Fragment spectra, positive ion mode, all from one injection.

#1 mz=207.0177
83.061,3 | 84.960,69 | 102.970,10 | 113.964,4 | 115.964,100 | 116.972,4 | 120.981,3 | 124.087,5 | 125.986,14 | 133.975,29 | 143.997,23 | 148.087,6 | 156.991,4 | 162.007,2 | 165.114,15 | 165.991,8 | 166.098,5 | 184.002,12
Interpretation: Likely inorganic or metal-containing ion. Eluted at 7.7 min.

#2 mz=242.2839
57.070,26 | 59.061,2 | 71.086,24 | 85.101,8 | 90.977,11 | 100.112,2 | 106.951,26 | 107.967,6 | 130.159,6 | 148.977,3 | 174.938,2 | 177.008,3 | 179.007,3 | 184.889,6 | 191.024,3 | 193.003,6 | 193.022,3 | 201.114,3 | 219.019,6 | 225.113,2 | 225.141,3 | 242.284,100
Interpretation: The ion is C16H36N+. Eluted at 7.7 min.

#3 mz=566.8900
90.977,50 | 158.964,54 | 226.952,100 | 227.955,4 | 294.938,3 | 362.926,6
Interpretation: Likely inorganic or metal-containing ion. Eluted at 7.7 min.

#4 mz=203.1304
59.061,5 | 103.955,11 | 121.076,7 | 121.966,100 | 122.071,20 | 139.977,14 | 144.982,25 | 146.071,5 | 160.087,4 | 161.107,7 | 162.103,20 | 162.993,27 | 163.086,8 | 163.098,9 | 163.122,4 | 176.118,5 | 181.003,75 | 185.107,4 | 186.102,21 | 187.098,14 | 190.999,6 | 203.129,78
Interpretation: Ion formula probably C11H15N4+. Much of the strong signal is not assigned to this ion. Eluted at 7.7 min.

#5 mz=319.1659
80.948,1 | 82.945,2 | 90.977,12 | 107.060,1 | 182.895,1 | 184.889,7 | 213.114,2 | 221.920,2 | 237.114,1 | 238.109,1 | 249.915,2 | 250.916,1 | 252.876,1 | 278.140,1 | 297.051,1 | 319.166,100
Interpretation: Ion formula probably C18H19N6+. This ion alone may not settle the call. Eluted at 7.7 min.

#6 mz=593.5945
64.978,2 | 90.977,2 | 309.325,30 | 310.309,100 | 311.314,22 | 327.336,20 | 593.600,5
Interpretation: [M+H]+ of C38H76N2O2; probably CCCCCCCCCCCCCCCCCC(=O)NCCNC(=O)CCCCCCCCCCCCCCCCC or a near isomer. Class: Fatty Acyls. Eluted at 7.6 min.
Peak formulas, by exact mass: 593.600 C38H77N2O2+ (precursor) | 327.336 C20H43N2O+ | 310.309 C20H40NO+ | 309.325 C20H41N2+
Candidates for C38H76N2O2 [M+H]+, with the chance of each: CCCCCCCCCCCCCCCCCC(=O)NCCNC(=O)CCCCCCCCCCCCCCCCC (0.75) | not listed (0.25)

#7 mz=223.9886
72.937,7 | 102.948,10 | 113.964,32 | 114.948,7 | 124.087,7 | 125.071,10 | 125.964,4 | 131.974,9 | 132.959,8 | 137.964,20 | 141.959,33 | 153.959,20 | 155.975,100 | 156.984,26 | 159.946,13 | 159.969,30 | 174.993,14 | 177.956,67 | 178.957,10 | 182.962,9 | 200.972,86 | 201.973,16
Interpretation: Likely inorganic or metal-containing ion. Eluted at 7.7 min.

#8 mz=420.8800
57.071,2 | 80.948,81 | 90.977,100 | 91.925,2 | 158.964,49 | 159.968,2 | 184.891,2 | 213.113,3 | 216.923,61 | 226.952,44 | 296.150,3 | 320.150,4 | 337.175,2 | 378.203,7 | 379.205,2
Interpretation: Likely inorganic or metal-containing ion. Eluted at 7.7 min.

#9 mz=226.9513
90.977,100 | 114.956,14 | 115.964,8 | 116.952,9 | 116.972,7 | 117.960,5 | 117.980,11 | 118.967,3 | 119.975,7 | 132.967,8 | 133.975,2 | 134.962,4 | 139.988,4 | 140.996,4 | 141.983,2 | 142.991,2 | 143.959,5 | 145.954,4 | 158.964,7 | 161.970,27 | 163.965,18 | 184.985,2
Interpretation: Likely inorganic or metal-containing ion. Eluted at 7.6 min.

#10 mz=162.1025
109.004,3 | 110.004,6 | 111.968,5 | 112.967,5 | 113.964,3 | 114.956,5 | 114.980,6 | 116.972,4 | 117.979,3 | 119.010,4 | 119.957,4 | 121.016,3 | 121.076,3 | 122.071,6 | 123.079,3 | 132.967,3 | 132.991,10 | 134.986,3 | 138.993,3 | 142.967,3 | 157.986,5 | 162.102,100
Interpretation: The ion is C9H12N3+. This scan alone may not settle the call. Eluted at 7.7 min.

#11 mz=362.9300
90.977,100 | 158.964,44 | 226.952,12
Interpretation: Likely salt cluster ion: C2H9O10SNa6+. Eluted at 7.7 min.

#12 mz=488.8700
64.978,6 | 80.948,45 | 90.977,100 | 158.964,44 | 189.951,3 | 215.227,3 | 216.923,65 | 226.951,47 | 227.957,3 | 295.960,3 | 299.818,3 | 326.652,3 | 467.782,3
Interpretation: Likely inorganic or metal-containing ion. Eluted at 7.7 min.

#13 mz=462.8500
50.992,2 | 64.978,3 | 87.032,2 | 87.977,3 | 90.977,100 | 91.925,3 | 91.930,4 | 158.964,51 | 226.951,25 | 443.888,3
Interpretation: Likely salt cluster ion: C4H8O10Cl2Na6K+. Eluted at 7.6 min.

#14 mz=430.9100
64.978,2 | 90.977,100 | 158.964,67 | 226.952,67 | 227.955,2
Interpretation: Likely inorganic or metal-containing ion. Eluted at 7.5 min.

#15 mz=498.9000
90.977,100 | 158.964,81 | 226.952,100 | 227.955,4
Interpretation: Likely salt cluster ion: C7H3O10F6Na6+. Eluted at 7.7 min.

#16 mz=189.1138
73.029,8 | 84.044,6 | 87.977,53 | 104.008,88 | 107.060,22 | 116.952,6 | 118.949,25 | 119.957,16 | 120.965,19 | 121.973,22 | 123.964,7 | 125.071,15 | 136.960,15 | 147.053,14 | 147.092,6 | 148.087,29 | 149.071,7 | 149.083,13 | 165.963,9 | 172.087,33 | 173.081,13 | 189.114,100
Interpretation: Ion formula probably C10H13N4+. Eluted at 7.7 min.

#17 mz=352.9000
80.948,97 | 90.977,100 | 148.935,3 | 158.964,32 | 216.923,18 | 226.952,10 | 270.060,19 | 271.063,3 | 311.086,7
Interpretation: Likely inorganic or metal-containing ion. Eluted at 7.7 min.

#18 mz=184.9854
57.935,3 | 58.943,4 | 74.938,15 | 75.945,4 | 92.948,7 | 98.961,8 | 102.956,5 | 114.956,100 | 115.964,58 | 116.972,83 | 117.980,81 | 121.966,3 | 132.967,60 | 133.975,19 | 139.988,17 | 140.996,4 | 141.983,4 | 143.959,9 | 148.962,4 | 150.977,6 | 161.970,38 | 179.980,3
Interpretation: Likely inorganic or metal-containing ion. Eluted at 7.5 min.

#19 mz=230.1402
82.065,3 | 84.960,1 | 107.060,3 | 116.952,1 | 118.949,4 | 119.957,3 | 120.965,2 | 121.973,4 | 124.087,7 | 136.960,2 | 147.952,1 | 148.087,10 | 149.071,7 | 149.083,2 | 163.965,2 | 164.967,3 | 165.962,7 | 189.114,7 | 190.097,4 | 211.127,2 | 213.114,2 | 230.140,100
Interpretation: The ion is C12H16N5+. Eluted at 7.7 min.

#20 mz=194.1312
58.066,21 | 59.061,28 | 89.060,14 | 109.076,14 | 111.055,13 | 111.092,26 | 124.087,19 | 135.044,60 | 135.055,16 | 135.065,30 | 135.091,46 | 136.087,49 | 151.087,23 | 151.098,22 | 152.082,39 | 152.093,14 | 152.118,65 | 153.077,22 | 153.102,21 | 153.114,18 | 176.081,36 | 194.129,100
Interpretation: Fragments with one fitting formula: 59.061 C2H7N2+, 58.066 C3H8N+. Eluted at 7.7 min.

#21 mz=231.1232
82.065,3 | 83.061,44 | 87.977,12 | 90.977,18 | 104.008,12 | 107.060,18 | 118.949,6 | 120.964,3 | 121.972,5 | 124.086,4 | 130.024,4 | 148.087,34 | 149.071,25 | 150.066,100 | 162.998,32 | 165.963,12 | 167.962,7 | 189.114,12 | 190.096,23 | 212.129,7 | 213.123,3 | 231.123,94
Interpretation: The ion is C12H15N4O+. This scan alone may not settle the call. Eluted at 7.6 min.
Peak formulas, by exact mass: 231.123 C12H15N4O+ (precursor) | 190.096 C10H12N3O+ | 189.114 C10H13N4+ | 150.066 C7H8N3O+ | 149.071 C8H9N2O+ | 148.087 C8H10N3+ | 124.086 C6H10N3+ | 107.060 C6H7N2+ | 83.061 C4H7N2+

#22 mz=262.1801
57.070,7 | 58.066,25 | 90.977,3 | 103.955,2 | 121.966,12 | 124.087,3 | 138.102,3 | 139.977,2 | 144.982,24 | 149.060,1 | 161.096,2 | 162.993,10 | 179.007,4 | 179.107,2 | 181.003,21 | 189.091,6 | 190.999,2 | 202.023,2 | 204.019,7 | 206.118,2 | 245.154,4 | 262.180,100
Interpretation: The ion is C16H24NO2+. This scan alone may not settle the call. Eluted at 7.7 min.

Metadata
Source: Mus musculus
Instrument: Q Exactive
Preparation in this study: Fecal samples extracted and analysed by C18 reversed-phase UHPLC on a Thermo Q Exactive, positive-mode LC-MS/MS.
Run details: latitude and longitude as deposited: 42.06 N, 87.67 W; strain: C57BL/6N; method: C18 RP UHPLC, Q Exactive, positive mode; material: feces; medium: high-fat diet; treatment: control (no sleep disruption); time: before sleep disruption
Data set: ONR MouseStudy
Repository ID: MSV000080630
